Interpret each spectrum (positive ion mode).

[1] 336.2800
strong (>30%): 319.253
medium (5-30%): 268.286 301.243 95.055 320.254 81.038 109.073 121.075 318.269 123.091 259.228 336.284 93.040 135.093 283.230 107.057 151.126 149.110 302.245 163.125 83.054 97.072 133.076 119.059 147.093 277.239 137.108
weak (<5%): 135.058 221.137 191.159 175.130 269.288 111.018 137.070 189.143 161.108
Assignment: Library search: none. No confident formula. Precursor loses NH3 to 319.253, H2O to 318.269. Small ions: 133.076 C8H9N2+, 123.091 C7H11N2+. It comes off at 6.6 min.

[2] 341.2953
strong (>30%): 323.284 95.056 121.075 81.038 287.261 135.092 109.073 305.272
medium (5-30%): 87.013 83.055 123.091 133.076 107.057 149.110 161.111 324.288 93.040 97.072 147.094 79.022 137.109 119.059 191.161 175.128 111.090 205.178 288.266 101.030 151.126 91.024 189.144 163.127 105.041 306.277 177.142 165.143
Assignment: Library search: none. No confident formula. Precursor loses H2O to 323.284, 2 H2O to 305.272. Small ions: 133.076 C8H9N2+, 123.091 C7H11N2+, 121.075 C7H9N2+. It comes off at 6.5 min.

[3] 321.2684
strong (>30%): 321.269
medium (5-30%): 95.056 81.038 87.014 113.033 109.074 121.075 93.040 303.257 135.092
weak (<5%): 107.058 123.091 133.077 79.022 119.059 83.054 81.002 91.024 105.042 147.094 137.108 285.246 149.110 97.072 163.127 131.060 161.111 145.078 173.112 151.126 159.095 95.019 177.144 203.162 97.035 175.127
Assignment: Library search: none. No confident formula. Precursor loses H2O to 303.257, 2 H2O to 285.246. It comes off at 6.6 min.

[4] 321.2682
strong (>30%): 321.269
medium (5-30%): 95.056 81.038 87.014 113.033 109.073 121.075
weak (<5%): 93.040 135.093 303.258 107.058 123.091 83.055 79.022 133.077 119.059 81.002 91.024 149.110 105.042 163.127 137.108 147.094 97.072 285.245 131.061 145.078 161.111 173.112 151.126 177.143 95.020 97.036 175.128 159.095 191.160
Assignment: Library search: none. No confident formula. Precursor loses 2 H2O to 285.245. Small ions: 121.075 C7H9N2+. It comes off at 6.6 min.

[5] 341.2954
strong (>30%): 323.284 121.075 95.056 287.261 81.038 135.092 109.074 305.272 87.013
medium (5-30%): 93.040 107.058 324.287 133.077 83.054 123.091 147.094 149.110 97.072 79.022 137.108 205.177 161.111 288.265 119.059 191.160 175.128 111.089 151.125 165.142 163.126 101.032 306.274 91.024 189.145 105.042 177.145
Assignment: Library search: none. No confident formula. Precursor loses H2O to 323.284, 2 H2O to 305.272, 3 H2O to 287.261. Small ions: 123.091 C7H11N2+. It comes off at 6.5 min.

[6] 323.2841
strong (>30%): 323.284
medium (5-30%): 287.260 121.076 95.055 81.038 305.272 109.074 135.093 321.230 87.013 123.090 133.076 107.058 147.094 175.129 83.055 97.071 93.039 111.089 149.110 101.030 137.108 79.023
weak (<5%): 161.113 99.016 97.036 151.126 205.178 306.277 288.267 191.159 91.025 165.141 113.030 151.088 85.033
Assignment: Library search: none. No confident formula. Precursor loses H2O to 305.272. Small ions: 121.076 C7H9N2+. It comes off at 6.5 min.

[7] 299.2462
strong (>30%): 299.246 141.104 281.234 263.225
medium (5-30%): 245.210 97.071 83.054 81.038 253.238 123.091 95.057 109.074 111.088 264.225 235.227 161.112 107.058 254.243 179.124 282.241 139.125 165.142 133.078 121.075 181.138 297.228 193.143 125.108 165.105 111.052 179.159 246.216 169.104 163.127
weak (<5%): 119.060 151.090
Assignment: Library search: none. No confident formula. Precursor loses H2O to 281.234. Small ions: 125.108 C7H13N2+, 119.060 C7H7N2+. It comes off at 6.5 min.

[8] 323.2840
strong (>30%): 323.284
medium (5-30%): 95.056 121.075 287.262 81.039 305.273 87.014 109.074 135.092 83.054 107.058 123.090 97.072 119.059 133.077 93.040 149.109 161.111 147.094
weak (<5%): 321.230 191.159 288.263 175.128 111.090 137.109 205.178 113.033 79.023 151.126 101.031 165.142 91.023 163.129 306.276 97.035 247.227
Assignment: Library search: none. No confident formula. Precursor loses H2O to 305.273, 2 H2O to 287.262. It comes off at 6.5 min.

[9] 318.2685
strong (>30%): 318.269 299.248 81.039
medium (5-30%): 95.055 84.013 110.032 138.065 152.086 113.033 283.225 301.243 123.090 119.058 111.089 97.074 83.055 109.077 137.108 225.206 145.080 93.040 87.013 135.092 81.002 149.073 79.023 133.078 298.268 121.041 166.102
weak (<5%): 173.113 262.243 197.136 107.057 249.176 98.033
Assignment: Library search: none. No confident formula. It comes off at 6.6 min.

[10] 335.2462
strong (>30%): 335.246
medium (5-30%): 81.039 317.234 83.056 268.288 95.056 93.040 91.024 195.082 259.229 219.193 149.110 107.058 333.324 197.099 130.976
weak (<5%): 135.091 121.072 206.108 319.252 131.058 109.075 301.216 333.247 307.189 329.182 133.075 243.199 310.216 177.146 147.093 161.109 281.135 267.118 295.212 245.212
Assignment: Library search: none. No confident formula. Precursor loses H2O to 317.234. Small ions: 135.091 C8H11N2+. It comes off at 6.7 min.

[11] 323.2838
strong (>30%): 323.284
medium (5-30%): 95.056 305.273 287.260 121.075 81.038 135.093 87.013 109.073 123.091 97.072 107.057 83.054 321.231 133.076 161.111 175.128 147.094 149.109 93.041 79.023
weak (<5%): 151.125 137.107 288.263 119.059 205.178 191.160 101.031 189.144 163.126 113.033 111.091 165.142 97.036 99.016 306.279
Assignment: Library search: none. No confident formula. Precursor loses H2O to 305.273, 2 H2O to 287.260. It comes off at 6.5 min.

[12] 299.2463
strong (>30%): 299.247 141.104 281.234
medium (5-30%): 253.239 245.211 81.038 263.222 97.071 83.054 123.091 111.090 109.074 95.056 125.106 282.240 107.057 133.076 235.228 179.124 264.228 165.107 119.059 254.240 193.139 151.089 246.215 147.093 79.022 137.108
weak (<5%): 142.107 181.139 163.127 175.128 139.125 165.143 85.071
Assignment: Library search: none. No confident formula. Precursor loses H2O to 281.234, CH2O2 to 253.239, CH2O2 + H2O to 235.228. Small ions: 137.108 C8H13N2+, 125.106 C7H13N2+, 123.091 C7H11N2+. It comes off at 6.5 min.

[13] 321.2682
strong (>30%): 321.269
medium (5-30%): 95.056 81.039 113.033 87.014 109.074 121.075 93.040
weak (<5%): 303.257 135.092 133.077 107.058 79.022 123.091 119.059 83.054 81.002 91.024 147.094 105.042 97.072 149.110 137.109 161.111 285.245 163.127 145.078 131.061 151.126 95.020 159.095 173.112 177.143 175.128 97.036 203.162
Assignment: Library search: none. No confident formula. Precursor loses H2O to 303.257, 2 H2O to 285.245. Small ions: 121.075 C7H9N2+. It comes off at 6.6 min.

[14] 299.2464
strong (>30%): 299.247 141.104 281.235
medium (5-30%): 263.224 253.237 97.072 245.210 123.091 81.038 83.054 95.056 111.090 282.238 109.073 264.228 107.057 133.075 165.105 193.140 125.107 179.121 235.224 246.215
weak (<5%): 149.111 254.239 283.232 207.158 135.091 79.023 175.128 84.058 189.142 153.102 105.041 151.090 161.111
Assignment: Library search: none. No confident formula. Precursor loses H2O to 281.235, 2 H2O to 263.224. Small ions: 135.091 C8H11N2+, 133.075 C8H9N2+, 125.107 C7H13N2+. It comes off at 6.4 min.

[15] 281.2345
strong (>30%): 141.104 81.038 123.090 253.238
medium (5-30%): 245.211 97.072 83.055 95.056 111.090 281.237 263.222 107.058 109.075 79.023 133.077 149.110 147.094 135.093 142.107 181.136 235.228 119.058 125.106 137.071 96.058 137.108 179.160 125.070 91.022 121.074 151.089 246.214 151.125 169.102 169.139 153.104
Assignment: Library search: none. No confident formula. Precursor loses H2O to 263.222, CO to 253.238, 2 H2O to 245.211. Small ions: 137.108 C8H13N2+. It comes off at 6.4 min.

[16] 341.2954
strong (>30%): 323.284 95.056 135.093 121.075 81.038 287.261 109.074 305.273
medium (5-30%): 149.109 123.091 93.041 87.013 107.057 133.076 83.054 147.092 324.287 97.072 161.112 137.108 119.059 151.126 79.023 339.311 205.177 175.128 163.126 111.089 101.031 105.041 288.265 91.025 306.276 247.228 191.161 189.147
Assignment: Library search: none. No confident formula. Precursor loses H2O to 323.284, 2 H2O to 305.273, 3 H2O to 287.261. Small ions: 133.076 C8H9N2+, 123.091 C7H11N2+. It comes off at 6.5 min.

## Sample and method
Sample origin: Homo sapiens
Mass spectrometer: maXis
Sample: material: feces on swab; treatment: storage in 100% ethanol
Study: 20200205 FecalKit LCMS Evaluation
Tags: fecal, swabs
MassIVE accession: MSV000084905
